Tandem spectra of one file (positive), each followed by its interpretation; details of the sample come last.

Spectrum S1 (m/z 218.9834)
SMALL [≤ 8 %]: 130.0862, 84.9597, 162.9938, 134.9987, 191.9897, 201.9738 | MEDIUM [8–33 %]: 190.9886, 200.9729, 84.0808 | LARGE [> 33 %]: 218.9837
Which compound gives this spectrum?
Ion formula probably C7H4N2NaO3S+. This spectrum alone may not be enough to confirm it. Estimated probability 0.69. Retention 14 s.
Assigned peaks: m/z 218.9837 precursor; m/z 190.9886 C6H4N2NaO2S+; m/z 162.9938 C5H4N2NaOS+; m/z 134.9987 C4H4N2NaS+

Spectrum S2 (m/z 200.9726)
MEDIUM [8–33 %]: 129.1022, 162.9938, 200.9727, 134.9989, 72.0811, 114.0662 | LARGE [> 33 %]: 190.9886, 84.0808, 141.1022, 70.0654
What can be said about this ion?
Probably not a sample metabolite as such: iron adduct ion, FeC5H7NO4+. A better scan would help confirm this. Estimated probability 0.94. Retention 14 s.

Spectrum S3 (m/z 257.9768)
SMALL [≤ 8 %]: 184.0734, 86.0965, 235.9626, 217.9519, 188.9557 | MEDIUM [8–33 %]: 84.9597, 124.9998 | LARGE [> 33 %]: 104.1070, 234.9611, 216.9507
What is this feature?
Reads as inorganic or metal-containing ion. A better scan would help confirm this. Estimated probability 0.78. Retention 15 s.

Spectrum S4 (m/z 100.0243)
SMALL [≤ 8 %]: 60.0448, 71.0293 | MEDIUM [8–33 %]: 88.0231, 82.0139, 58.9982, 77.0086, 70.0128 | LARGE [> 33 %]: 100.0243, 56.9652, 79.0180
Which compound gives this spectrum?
Mass differences fit H2O to 82.0139, CH2O to 70.0128. Retention 15 s.

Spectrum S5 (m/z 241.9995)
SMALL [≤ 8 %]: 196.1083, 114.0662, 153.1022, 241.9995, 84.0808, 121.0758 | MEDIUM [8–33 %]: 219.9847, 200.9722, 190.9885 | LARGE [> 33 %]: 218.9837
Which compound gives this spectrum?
Reads as inorganic or metal-containing ion. Estimated probability 0.80. Retention 15 s.

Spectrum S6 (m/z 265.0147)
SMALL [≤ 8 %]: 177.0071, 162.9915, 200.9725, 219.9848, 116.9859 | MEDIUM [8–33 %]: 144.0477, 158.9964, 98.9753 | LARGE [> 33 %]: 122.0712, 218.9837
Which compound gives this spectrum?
Reads as inorganic or metal-containing ion. A better scan would help confirm this. Estimated probability 0.75. Retention 15 s.

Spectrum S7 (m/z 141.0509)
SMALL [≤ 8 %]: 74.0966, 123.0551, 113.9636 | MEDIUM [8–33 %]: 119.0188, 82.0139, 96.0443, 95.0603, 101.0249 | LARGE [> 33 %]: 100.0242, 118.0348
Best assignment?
Probably not a sample metabolite as such: magnesium adduct ion, MgC4H9N2O2+. Estimated probability 0.52. Retention 16 s.

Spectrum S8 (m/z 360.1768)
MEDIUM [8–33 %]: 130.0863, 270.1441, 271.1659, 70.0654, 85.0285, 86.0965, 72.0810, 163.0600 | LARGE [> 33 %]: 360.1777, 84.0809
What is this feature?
Ion formula probably C15H26N3O7+. This spectrum alone may not be enough to confirm it. Estimated probability 0.68. Retention 16 s.
Assigned peaks: m/z 360.1777 precursor; m/z 271.1659 C13H23N2O4+; m/z 270.1441 C12H20N3O4+; m/z 163.0600 C6H11O5+; m/z 130.0863 C6H12NO2+; m/z 86.0965 C5H12N+; m/z 85.0285 C4H5O2+; m/z 84.0809 C5H10N+; m/z 72.0810 C4H10N+; m/z 70.0654 C4H8N+

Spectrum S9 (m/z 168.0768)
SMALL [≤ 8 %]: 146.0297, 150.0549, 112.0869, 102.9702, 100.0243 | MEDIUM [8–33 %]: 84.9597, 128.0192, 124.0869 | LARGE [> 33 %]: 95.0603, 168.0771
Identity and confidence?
[M+H]+ of C7H9N3O2, probably Spinacine, O=C(O)C1Cc2[nH]cnc2CN1. Estimated probability 0.84. Retention 16 s.
Chance of each structure for C7H9N3O2 [M+H]+: 84% Spinacine, O=C(O)C1Cc2[nH]cnc2CN1; 16% something else
Assigned peaks: m/z 168.0771 precursor; m/z 124.0869 C6H10N3+; m/z 95.0603 C5H7N2+

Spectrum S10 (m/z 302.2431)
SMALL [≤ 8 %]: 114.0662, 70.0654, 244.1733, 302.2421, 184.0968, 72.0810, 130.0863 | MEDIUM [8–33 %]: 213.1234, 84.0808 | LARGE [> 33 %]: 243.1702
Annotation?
Candidate ion formulas, none certain: C15H32N3O3+ 0.17. Mass differences fit C3H9N to 243.1702. By mass alone: 114.0662 C4H8N3O+, 84.0808 C5H10N+, 70.0654 C4H8N+. Retention 16 s.

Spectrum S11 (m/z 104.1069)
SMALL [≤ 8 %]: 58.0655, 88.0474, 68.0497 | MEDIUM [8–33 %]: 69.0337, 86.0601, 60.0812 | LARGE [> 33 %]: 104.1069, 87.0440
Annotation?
The ion is C5H14NO+. Much of the strong signal is not assigned to this ion. Retention 17 s.

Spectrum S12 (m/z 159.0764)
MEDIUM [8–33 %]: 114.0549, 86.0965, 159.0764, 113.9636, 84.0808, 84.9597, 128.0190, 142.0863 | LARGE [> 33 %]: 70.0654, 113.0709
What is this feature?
Ion C6H11N2O3+, likely [M+H]+ of C6H10N2O3; structure open. Estimated probability 0.82. Retention 17 s.
Assigned peaks: m/z 159.0764 precursor; m/z 114.0549 C5H8NO2+; m/z 113.0709 C5H9N2O+; m/z 84.0808 C5H10N+; m/z 70.0654 C4H8N+

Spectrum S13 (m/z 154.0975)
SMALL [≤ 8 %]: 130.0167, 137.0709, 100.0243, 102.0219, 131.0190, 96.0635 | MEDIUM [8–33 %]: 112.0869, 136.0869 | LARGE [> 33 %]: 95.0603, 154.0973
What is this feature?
[M+H]+ of C7H11N3O, probably N-Acetylhistamine, CC(=O)NCCc1c[nH]cn1. Estimated probability 0.86. Retention 17 s.
Chance of each structure for C7H11N3O [M+H]+: 86% N-Acetylhistamine, CC(=O)NCCc1c[nH]cn1; 14% something else
Assigned peaks: m/z 154.0973 precursor; m/z 137.0709 C7H9N2O+; m/z 136.0869 C7H10N3+; m/z 112.0869 C5H10N3+; m/z 95.0603 C5H7N2+ (*CCc1c[nH]cn1)

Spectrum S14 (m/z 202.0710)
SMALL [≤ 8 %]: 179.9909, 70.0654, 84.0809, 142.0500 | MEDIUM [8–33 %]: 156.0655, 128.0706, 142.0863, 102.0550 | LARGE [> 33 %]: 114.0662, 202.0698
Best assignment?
Ion C8H12NO5+, likely [M+H]+ of C8H11NO5; structure open. Retention 18 s.

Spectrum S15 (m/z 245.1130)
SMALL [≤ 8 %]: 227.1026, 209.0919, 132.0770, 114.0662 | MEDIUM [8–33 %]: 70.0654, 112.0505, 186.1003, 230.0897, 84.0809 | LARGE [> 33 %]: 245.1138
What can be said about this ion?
Ion C10H17N2O5+, likely [M+H]+ of C10H16N2O5; structure open. Estimated probability 0.77. Retention 19 s.
Chance of each structure for C10H16N2O5 [M+H]+: 23% Prolylglutamic acid, O=C(O)CCC(NC(=O)C1CCCN1)C(=O)O; 4% Glu-Pro, NC(CCC(=O)O)C(=O)N1CCCC1C(=O)O; 73% something else
Assigned peaks: m/z 245.1138 precursor; m/z 230.0897 C9H14N2O5+•; m/z 227.1026 C10H15N2O4+; m/z 209.0919 C10H13N2O3+; m/z 84.0809 C5H10N+; m/z 70.0654 C4H8N+

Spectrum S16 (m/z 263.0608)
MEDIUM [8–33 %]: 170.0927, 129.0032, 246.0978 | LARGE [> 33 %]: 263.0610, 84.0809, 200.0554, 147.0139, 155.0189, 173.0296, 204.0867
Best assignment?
Unassigned. Retention 19 s.

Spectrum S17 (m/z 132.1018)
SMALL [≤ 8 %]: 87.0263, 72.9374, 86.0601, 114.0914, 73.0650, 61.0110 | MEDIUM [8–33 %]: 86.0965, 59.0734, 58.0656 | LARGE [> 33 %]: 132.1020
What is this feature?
Ion C6H14NO2+, likely [M+H]+ of C6H13NO2; structure open. Estimated probability 0.90. Retention 19 s.
Assigned peaks: m/z 132.1020 precursor; m/z 114.0914 C6H12NO+; m/z 86.0965 C5H12N+; m/z 86.0601 C4H8NO+; m/z 73.0650 C4H9O+; m/z 58.0656 C3H8N+

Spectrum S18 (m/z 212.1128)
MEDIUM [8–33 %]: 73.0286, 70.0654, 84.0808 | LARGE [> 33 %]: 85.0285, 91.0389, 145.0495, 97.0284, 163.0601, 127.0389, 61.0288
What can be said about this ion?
[M+NH4]+ of C7H14O6; probably Methyl beta-galactoside, COC1OC(CO)C(O)C(O)C1O or a near isomer. Class: Organooxygen compounds. Estimated probability 0.71. Retention 19 s.
Chance of each structure for C7H14O6 [M+NH4]+: 71% Methyl beta-galactoside, COC1OC(CO)C(O)C(O)C1O; 29% something else
Assigned peaks: m/z 163.0601 C6H11O5+; m/z 145.0495 C6H9O4+; m/z 127.0389 C6H7O3+; m/z 97.0284 C5H5O2+; m/z 91.0389 C3H7O3+; m/z 85.0285 C4H5O2+; m/z 73.0286 C3H5O2+; m/z 61.0288 C2H5O2+

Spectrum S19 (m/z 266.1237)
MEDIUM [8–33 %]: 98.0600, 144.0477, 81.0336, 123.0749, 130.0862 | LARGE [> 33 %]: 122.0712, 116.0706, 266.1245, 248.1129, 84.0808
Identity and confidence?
Ion C10H20NO7+, likely [M+H]+ of C10H19NO7; structure open. Estimated probability 0.92. Retention 19 s.
Chance of each structure for C10H19NO7 [M+H]+: 37% 1-[(3-carboxypropyl)amino]-1-deoxy-fructofuranose, O=C(O)CCCNCC1(O)OC(CO)C(O)C1O; 3% O=C(O)CCCNCC1(O)OCC(O)C(O)C1O; 60% something else
Assigned peaks: m/z 266.1245 precursor; m/z 248.1129 C10H18NO6+; m/z 130.0862 C6H12NO2+; m/z 116.0706 C5H10NO2+; m/z 98.0600 C5H8NO+; m/z 84.0808 C5H10N+; m/z 81.0336 C5H5O+

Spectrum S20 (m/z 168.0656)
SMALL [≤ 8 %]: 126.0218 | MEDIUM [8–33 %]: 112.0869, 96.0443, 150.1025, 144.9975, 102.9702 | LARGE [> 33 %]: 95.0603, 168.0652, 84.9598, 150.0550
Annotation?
The ion is C8H10NO3+. Much of the strong signal is not assigned to this ion. Retention 20 s.

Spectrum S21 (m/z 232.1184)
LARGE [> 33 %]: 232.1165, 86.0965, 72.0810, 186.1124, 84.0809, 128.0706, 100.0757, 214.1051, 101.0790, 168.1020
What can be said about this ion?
Ion C10H18NO5+, likely [M+H]+ of C10H17NO5; structure open. Class: Carboxylic acids and derivatives. Estimated probability 0.84. Retention 20 s.
Chance of each structure for C10H17NO5 [M+H]+: 6% aminoadipic-acid-C4:0, CCCC(=O)NC(CCCC(=O)O)C(=O)O; 5% CC(C)C(C(=O)O)N1CC(O)CC1C(=O)O; 89% something else
Assigned peaks: m/z 232.1165 precursor; m/z 186.1124 C9H16NO3+; m/z 168.1020 C9H14NO2+; m/z 128.0706 C6H10NO2+; m/z 100.0757 C5H10NO+; m/z 86.0965 C5H12N+; m/z 84.0809 C5H10N+; m/z 72.0810 C4H10N+

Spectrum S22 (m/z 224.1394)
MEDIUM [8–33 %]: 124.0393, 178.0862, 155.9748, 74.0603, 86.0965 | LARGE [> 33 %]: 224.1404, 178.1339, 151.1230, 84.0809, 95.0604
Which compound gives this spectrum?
Ion C11H18N3O2+, likely [M+H]+ of C11H17N3O2; structure open. Estimated probability 0.76. Retention 20 s.
Chance of each structure for C11H17N3O2 [M+H]+: 35% CC(C)CC1NC(C(=O)O)Cc2[nH]cnc21; 3% 2-(cyclopentylamino)-3-(1H-imidazol-5-yl)propanoic acid, O=C(O)C(Cc1cnc[nH]1)NC1CCCC1; 3% CCCCC1NC(C(=O)O)Cc2[nH]cnc21 (in silico); 59% something else
Assigned peaks: m/z 224.1404 precursor; m/z 178.1339 C10H16N3+; m/z 178.0862 C10H12NO2+; m/z 151.1230 C9H15N2+; m/z 124.0393 C6H6NO2+; m/z 95.0604 C5H7N2+; m/z 86.0965 C5H12N+; m/z 84.0809 C5H10N+; m/z 74.0603 C3H8NO+

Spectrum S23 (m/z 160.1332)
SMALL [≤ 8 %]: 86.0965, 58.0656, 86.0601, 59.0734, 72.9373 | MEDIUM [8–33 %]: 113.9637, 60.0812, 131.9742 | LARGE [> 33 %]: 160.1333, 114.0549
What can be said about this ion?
The ion is C8H18NO2+. Retention 20 s.

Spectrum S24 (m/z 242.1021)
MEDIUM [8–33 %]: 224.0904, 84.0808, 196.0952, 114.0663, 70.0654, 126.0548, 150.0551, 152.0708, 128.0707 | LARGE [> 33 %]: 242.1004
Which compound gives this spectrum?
By mass alone: 152.0708 C8H10NO2+, 128.0707 C6H10NO2+, 126.0548 C6H8NO2+, 114.0663 C4H8N3O+, 84.0808 C5H10N+, 70.0654 C4H8N+. Retention 21 s.

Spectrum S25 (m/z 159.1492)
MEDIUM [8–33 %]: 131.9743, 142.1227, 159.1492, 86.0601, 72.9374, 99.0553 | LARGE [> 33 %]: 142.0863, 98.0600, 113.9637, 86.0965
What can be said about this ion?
The ion is C8H19N2O+. A better scan would help confirm this. Much of the strong signal is not assigned to this ion. Retention 23 s.

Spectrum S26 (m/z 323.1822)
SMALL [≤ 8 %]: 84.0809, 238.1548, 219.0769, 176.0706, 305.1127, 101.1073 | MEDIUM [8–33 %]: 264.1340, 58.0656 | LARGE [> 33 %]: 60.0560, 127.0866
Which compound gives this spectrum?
Ion formula probably C14H23N6O3+. Estimated probability 0.58. Retention 24 s.
Assigned peaks: m/z 264.1340 C13H18N3O3+; m/z 238.1548 C12H20N3O2+; m/z 127.0866 C6H11N2O+; m/z 84.0809 C5H10N+; m/z 58.0656 C3H8N+

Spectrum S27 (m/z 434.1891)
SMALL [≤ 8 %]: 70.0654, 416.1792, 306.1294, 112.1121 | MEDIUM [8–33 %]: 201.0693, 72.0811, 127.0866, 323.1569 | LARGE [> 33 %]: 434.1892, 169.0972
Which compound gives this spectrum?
Ion C17H32N5O4S2+, likely [M+H]+ of C17H31N5O4S2; structure open. Class: Carboxylic acids and derivatives. Estimated probability 0.87. Retention 24 s.
Assigned peaks: m/z 434.1892 precursor; m/z 416.1792 C17H30N5O3S2+; m/z 323.1569 C12H27N4O2S2+; m/z 306.1294 C12H24N3O2S2+; m/z 169.0972 C8H13N2O2+; m/z 127.0866 C6H11N2O+; m/z 112.1121 C7H14N+; m/z 72.0811 C4H10N+; m/z 70.0654 C4H8N+

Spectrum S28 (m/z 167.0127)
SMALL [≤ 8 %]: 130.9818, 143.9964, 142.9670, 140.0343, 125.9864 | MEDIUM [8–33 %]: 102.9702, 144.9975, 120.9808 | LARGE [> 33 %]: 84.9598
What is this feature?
Reads as inorganic or metal-containing ion. Estimated probability 0.80. Retention 25 s.

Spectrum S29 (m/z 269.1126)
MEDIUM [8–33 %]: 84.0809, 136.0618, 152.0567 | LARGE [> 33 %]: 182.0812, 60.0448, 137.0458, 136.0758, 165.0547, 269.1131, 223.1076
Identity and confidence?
[M+H]+ of C12H16N2O5; a weak lead is Ser-Tyr, NC(CO)C(=O)NC(Cc1ccc(O)cc1)C(=O)O or something close to it. Estimated probability 0.54. Retention 26 s.
Chance of each structure for C12H16N2O5 [M+H]+: 54% Ser-Tyr, NC(CO)C(=O)NC(Cc1ccc(O)cc1)C(=O)O; 46% something else
Assigned peaks: m/z 269.1131 precursor; m/z 223.1076 C11H15N2O3+; m/z 182.0812 C9H12NO3+; m/z 165.0547 C9H9O3+; m/z 136.0758 C8H10NO+; m/z 84.0809 C5H10N+; m/z 60.0448 C2H6NO+

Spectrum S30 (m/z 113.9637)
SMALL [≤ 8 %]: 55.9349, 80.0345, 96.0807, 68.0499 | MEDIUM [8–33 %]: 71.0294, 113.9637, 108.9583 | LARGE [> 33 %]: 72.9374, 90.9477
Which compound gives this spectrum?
Probably not a sample metabolite as such: iron adduct ion, FeC2H4NO+. Estimated probability 0.97. Retention 26 s.

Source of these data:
Organism: Mus musculus
Mass spectrometer: Q Exactive
Preparation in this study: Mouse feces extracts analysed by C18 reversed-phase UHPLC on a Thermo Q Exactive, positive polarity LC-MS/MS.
Run details: medium: normal chow diet; material: feces; genotype: ob/ob leptin-deficient
Dataset: SEED - Fpr1
Keywords: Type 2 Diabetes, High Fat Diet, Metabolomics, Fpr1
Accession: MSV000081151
